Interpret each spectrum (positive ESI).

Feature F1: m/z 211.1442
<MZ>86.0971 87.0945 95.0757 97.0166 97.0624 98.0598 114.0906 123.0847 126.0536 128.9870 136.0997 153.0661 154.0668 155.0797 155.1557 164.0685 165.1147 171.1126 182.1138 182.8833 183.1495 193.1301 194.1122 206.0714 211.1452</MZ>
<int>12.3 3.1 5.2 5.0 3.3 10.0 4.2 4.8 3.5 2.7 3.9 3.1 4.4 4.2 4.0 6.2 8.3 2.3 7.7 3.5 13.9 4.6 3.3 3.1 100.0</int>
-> [M+H]+ of C11H18N2O2; a weak lead is Cyclo(proline-leucine), CC(C)CC1NC(=O)C2CCCN2C1=O or something close to it. Likely class: Carboxylic acids and derivatives. RT 188 s.
Peaks:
  m/z 86.0971 C5H12N+
  m/z 97.0166 C4H3NO2+•
  m/z 98.0598 C5H8NO+
  m/z 114.0906 C6H12NO+
  m/z 126.0536 C6H8NO2+
  m/z 136.0997 C8H12N2+•
  m/z 153.0661 C7H9N2O2+
  m/z 165.1147 C10H15NO+•
  m/z 171.1126 C8H15N2O2+
  m/z 183.1495 C10H19N2O+
  m/z 211.1452 precursor
Candidates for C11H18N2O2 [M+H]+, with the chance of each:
  Cyclo(proline-leucine), CC(C)CC1NC(=O)C2CCCN2C1=O, p=39%
  CCCCC1NC(=O)C2CCCN2C1=O, p=5%
  none of these, p=56%

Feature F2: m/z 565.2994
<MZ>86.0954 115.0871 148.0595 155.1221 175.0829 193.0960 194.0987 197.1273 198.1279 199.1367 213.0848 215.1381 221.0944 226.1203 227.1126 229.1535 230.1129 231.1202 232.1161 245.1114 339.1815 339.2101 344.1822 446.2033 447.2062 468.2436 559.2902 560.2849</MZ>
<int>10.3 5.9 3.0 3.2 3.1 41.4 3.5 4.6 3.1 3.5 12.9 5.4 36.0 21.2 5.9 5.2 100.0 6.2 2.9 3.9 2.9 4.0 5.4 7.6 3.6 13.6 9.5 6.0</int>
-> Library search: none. No confident formula. By mass alone: 115.0871 C5H11N2O+, 86.0954 C5H12N+. RT 190 s.

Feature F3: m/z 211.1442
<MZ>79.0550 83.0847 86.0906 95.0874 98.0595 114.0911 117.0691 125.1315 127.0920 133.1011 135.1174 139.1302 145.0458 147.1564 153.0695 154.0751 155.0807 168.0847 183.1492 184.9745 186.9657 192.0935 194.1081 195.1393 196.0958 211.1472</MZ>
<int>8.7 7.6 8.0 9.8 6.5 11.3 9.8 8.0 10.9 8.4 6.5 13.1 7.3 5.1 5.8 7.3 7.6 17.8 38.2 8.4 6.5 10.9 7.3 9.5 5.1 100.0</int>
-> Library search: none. No confident formula. Neutral losses: CO to 183.1492, C4H8 to 155.0807. By mass alone: 135.1174 C10H15+, 133.1011 C10H13+, 125.1315 C9H17+, 83.0847 C6H11+, 79.0550 C6H7+. RT 189 s.

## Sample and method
Study organism: Homo sapiens
Instrument: maXis
Study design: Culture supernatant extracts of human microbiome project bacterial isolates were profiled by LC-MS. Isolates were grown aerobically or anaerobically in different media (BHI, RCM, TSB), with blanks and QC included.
Strain: Bacteroides sp. 3 1 19
Material: culture supernatant
Extract: SPE, 100% methanol elution
Setting: aerobic
Method: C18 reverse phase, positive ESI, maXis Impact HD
Medium: brain heart infusion broth
Dataset: HMP cultures full set
Tags: bacteria, cultures, gut
